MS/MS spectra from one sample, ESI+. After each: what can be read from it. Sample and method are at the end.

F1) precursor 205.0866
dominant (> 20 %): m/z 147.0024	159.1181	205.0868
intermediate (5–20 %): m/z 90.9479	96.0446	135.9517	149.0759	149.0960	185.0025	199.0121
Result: Ion formula probably C12H13O3+. This scan alone may not settle the call. Elutes at 2037 s.

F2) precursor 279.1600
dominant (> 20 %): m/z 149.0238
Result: Likely formula C16H22O4 ([M+H]+, ion C16H23O4+). Likely class: Benzene and substituted derivatives. Elutes at 2022 s.
Fragment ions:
149.0238 C8H5O3+
Structure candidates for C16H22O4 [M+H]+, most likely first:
Dibutyl phthalate, CCCCOC(=O)c1ccccc1C(=O)OCCCC: 0.30
Octyl hydrogen phthalate, CCCCCCCCOC(=O)c1ccccc1C(=O)O: 0.06
Diisobutyl phthalate, CC(C)COC(=O)c1ccccc1C(=O)OCC(C)C: 0.06
none of these: 0.58

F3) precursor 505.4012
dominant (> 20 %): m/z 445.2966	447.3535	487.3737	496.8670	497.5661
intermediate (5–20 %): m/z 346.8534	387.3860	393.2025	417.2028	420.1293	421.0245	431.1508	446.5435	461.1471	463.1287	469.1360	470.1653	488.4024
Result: Ion formula probably C30H53N2O4+. This scan alone may not settle the call. Elutes at 2040 s.

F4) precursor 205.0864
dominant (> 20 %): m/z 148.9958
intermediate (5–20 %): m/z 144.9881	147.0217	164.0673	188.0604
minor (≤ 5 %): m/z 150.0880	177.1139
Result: Ion formula probably C12H13O3+. This scan alone may not settle the call. Much of the strong signal is not assigned to this ion. Elutes at 2015 s.

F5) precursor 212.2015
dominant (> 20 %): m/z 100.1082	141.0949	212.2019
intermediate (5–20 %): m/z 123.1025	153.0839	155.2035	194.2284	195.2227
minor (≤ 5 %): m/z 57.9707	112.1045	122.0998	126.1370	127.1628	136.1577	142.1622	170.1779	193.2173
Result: Ion formula probably C13H26NO+. Elutes at 1996 s.

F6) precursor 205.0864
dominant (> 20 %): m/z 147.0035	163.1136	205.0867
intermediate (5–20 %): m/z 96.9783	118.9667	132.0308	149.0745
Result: Ion formula probably C12H13O3+. This scan alone may not settle the call. Elutes at 2014 s.

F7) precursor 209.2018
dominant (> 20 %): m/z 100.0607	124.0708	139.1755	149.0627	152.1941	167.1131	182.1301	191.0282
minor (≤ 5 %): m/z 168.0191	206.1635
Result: Reads as siloxane background ion. This scan alone may not settle the call. Elutes at 1991 s.

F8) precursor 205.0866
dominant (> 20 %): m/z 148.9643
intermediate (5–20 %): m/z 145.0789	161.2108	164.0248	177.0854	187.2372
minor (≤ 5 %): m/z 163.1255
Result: Ion formula probably C12H13O3+. This scan alone may not settle the call. Much of the strong signal is not assigned to this ion. Elutes at 2038 s.

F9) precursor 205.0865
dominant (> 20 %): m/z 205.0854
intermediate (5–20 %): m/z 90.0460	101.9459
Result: Ion formula probably C12H13O3+. This scan alone may not settle the call. Elutes at 2026 s.
Fragment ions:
90.0460 C7H6+•
205.0854 C12H13O3+ (precursor)
Structure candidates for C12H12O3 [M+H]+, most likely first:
1-(3,5-diacetylphenyl)ethanone, CC(=O)c1cc(C(C)=O)cc(C(C)=O)c1: 0.12
3,7-dimethyl-1-oxo-2,3-dihydroindene-5-carboxylic acid, Cc1cc(C(=O)O)cc2c1C(=O)CC2C: 0.04
none of these: 0.84

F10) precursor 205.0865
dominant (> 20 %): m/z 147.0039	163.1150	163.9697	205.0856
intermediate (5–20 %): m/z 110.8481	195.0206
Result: Ion formula probably C12H13O3+. Elutes at 1992 s.

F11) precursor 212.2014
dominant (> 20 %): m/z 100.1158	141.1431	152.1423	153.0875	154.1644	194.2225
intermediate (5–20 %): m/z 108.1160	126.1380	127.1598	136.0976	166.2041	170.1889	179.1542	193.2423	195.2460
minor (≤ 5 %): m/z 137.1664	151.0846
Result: Ion formula probably C13H26NO+. Elutes at 2030 s.

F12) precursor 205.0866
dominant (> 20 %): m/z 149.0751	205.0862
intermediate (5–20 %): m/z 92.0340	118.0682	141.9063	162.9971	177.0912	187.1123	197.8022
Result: The ion is C12H13O3+. This scan alone may not settle the call. Elutes at 2003 s.

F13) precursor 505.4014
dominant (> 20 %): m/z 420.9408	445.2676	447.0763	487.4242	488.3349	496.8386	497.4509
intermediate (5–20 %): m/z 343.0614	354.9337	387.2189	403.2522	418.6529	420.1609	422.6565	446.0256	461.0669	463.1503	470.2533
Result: Ion formula probably C30H53N2O4+. This scan alone may not settle the call. Much of the strong signal is not assigned to this ion. Elutes at 2007 s.

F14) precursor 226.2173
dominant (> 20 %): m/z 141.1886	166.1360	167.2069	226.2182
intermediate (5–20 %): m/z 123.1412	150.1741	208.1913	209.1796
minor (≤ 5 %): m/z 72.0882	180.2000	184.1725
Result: Ion formula probably C14H28NO+. This scan alone may not settle the call. Elutes at 2003 s.

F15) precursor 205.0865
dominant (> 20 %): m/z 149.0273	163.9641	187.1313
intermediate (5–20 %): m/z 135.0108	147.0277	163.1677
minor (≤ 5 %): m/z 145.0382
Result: Ion formula probably C12H13O3+. Much of the strong signal is not assigned to this ion. Elutes at 1992 s.

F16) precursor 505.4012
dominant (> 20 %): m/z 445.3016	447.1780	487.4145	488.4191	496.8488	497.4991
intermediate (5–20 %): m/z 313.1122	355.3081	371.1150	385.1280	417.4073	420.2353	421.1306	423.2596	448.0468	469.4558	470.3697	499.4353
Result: Ion formula probably C30H53N2O4+. This scan alone may not settle the call. Much of the strong signal is not assigned to this ion. Elutes at 2029 s.

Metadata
Instrument: LTQ Velos ETD
Run type: pooled QC
Method: lipidomics LC-MS/MS positive mode
Project: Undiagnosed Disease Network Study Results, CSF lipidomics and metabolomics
